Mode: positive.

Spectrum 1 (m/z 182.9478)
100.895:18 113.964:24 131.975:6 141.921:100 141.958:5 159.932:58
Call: Likely inorganic or metal-containing ion. (p = 0.80).

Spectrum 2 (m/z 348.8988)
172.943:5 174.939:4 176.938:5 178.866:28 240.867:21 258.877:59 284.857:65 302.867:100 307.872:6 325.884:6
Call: Likely inorganic or metal-containing ion. (p = 0.80).

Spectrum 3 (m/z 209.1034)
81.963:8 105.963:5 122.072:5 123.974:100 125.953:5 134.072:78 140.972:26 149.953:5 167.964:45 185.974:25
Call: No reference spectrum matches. No formula scored well. Precursor loses C2H5NO2 to 134.072.

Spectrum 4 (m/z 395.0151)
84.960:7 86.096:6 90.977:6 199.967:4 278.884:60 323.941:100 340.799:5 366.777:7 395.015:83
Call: Likely inorganic or metal-containing ion. (p = 0.80).

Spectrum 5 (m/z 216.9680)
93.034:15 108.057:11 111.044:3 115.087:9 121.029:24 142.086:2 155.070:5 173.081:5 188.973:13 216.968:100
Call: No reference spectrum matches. No formula scored well. Precursor loses CO to 188.973.

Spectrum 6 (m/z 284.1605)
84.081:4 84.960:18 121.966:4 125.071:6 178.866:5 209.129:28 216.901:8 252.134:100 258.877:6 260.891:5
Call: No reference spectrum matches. Formula candidates: C13H22N3O4+ (score 0.24, explains 47%). Precursor loses CH4O to 252.134, C2H5NO2 to 209.129.

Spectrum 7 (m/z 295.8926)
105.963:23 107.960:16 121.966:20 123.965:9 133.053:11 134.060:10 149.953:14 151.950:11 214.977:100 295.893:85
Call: Likely inorganic or metal-containing ion. (p = 0.65).

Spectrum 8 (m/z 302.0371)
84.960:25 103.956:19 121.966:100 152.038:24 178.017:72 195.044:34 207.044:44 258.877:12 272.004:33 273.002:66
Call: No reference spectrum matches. No formula scored well.

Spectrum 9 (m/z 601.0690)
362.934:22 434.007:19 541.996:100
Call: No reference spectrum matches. No formula scored well. Precursor loses C3H9N to 541.996.

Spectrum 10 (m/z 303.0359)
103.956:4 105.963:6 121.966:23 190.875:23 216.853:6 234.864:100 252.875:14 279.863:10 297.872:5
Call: Likely inorganic or metal-containing ion. (p = 0.65).

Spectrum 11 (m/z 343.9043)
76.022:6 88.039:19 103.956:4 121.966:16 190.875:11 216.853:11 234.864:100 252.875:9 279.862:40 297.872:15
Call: Likely inorganic or metal-containing ion. (p = 0.80).

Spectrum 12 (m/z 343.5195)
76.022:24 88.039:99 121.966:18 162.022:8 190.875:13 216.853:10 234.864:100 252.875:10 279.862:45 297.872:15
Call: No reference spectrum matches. No formula scored well.

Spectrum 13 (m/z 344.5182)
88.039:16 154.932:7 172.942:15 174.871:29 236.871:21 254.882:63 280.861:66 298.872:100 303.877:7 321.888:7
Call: Likely inorganic or metal-containing ion. (p = 0.65).

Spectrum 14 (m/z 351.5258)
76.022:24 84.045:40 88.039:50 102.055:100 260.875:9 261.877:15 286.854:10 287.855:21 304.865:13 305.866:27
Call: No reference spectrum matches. No formula scored well.

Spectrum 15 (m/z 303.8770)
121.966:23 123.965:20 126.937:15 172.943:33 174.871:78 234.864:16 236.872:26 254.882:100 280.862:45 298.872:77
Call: Likely inorganic or metal-containing ion. (p = 0.80).

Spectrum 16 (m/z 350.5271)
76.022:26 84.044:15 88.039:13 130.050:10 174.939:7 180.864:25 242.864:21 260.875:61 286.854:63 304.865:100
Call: Likely inorganic or metal-containing ion. (p = 0.80).

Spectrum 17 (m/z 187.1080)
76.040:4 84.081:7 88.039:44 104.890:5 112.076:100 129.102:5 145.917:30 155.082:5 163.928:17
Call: Tentative composition C8H15N2O3+. Possibly formed in the source. (p = 0.71).
Fragment ions: 155.082: C7H11N2O2+ (CH4O lost); 129.102: C6H13N2O+ (C2H2O2 lost); 112.076: C6H10NO+ (C2H5NO2 lost); 88.039: C3H6NO2+ (C5H9NO lost); 84.081: C5H10N+; 76.040: C2H6NO2+

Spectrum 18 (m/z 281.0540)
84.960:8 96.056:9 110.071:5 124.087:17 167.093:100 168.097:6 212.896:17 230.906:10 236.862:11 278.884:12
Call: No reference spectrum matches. No formula scored well.

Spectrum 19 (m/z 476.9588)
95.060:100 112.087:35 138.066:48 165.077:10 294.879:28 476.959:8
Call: Tentative composition C15H17Br2N4O4+. What was isolated is the M+2 isotope of that ion. (p = 0.63).

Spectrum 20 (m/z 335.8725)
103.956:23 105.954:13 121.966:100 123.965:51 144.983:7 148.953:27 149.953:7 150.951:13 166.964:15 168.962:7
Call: Likely inorganic or metal-containing ion. (p = 0.80).

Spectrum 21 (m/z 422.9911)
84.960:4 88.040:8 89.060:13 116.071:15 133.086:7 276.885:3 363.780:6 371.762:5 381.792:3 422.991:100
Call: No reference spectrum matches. No formula scored well.

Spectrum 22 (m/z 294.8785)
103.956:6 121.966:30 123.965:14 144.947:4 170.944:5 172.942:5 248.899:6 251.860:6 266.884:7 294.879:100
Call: Likely inorganic or metal-containing ion. (p = 0.80).

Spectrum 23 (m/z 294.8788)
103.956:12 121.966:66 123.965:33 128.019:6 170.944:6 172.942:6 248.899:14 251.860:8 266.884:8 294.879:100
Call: Likely inorganic or metal-containing ion. (p = 0.80).

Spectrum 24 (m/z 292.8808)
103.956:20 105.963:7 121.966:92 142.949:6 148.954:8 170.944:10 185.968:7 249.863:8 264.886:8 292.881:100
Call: Likely inorganic or metal-containing ion. (p = 0.65).

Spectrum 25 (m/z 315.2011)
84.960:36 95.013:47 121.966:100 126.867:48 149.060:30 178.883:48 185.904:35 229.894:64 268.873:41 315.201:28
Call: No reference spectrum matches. No formula scored well.

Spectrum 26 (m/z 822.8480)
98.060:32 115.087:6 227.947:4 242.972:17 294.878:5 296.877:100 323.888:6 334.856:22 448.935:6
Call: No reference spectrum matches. No formula scored well.

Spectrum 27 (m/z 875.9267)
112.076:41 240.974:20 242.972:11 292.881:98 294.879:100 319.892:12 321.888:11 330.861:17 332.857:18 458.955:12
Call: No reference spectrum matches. No formula scored well.

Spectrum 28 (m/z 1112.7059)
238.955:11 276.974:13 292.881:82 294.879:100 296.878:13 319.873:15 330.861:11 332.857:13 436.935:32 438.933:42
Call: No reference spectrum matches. No formula scored well.

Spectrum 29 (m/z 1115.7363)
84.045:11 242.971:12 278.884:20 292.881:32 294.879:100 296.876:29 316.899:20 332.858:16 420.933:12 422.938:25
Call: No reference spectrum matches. No formula scored well.

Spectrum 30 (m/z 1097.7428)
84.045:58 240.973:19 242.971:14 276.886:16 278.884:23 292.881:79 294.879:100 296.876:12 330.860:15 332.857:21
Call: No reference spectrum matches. No formula scored well.

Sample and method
Instrument: Q Exactive
Preparation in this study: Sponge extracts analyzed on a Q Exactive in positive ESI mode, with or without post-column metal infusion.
Study design: Sponge extracts were analyzed by LC-MS in positive mode to look for halogenated metabolites. Samples were run without metal infusion and with post-column infusion of calcium, vanadium and magnesium or of iron, copper and zinc to detect metal adducts.
Sample: method: positive mode, Fe/Cu/Zn infusion; material: sponge extract
Study: 06102022 QE pos-mode
